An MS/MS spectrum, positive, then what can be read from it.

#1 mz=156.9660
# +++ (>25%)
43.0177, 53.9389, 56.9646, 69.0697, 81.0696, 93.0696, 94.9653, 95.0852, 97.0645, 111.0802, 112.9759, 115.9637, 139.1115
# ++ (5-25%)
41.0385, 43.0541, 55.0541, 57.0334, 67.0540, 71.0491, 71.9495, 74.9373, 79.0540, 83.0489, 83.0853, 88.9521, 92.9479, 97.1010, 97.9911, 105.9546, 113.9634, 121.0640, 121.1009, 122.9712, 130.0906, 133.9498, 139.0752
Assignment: Neutral losses: CO2 to 112.9759. RT = 16 s Collision energy 20.

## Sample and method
Sample origin: Homo sapiens
Acquired on: Thermo Orbitrap Fusion Lumos Tribrid
Run details: health: leukemia, short-term responder to CD19 CAR T therapy; material: CAR-T cells; method: reversed-phase positive mode; treatment: untreated control; outcome: Short term responders
Data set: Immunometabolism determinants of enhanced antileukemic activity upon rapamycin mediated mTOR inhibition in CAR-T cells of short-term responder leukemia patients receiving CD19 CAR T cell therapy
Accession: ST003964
